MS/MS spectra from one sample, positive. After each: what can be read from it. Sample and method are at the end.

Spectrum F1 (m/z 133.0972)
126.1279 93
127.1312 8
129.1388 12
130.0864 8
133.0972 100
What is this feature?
Ion formula C5H13N2O2+; adduct and structure open. A better scan would help confirm this. Much of the strong signal is not assigned to this ion.

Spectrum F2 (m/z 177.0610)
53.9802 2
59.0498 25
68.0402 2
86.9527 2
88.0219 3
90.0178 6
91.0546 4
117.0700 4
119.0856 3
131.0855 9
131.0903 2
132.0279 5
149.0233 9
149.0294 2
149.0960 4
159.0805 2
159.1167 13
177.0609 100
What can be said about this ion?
By mass alone: 131.0855 C10H11+, 117.0700 C9H9+. No formula scored well. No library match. Energy setting: 30.

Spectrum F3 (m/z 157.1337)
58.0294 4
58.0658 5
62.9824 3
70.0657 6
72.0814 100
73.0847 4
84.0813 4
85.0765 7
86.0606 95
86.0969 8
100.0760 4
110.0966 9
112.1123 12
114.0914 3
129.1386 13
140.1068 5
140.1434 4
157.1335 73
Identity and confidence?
Likely formula C8H16N2O ([M+H]+, ion C8H17N2O+). Energy setting: 30.
Peak assignments: 58.0658 C3H8N+ | 70.0657 C4H8N+ | 72.0814 C4H10N+ | 85.0765 C4H9N2+ | 86.0606 C4H8NO+ | 86.0969 C5H12N+ | 110.0966 C7H12N+ | 112.1123 C7H14N+ | 129.1386 C7H17N2+ | 140.1068 C8H14NO+ | 157.1335 precursor

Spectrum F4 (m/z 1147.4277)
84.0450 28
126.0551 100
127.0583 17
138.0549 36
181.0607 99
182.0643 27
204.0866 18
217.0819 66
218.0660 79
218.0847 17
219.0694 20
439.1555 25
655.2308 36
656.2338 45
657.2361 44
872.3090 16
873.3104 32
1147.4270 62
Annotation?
By mass alone: 138.0549 C7H8NO2+, 126.0551 C6H8NO2+, 84.0450 C4H6NO+. No formula scored well. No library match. Energy setting: 30.

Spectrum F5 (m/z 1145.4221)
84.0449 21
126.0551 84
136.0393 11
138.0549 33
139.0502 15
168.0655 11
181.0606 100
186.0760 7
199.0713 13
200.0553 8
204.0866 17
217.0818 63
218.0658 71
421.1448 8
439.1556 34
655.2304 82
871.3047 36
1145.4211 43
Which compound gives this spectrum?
By mass alone: 168.0655 C8H10NO3+, 139.0502 C6H7N2O2+, 138.0549 C7H8NO2+, 136.0393 C7H6NO2+, 126.0551 C6H8NO2+, 84.0449 C4H6NO+. No formula scored well. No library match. Energy setting: 30.

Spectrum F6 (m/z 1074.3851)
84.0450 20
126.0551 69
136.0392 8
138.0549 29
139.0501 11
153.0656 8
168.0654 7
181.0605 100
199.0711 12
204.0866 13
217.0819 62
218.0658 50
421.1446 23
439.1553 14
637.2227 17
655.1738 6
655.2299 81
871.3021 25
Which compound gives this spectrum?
By mass alone: 138.0549 C7H8NO2+, 136.0392 C7H6NO2+, 126.0551 C6H8NO2+, 84.0450 C4H6NO+. No formula scored well. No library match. Energy setting: 30.

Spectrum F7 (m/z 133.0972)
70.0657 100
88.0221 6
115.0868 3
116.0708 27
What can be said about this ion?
[M+H]+ of C5H12N2O2, probably Ornithine, NCCCC(N)C(=O)O. Likely class: Carboxylic acids and derivatives. Energy setting: 30.
Possible structures for C5H12N2O2 [M+H]+ (probability): Ornithine, NCCCC(N)C(=O)O: 0.83 | none of these: 0.17
Peak assignments: 70.0657 C4H8N+ | 116.0708 C5H10NO2+

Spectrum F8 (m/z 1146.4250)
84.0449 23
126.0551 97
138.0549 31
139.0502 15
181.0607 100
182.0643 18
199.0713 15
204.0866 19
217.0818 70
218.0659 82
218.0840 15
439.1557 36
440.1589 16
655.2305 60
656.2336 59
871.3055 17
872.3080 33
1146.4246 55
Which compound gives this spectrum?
By mass alone: 139.0502 C6H7N2O2+, 138.0549 C7H8NO2+, 126.0551 C6H8NO2+, 84.0449 C4H6NO+. No formula scored well. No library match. Energy setting: 30.
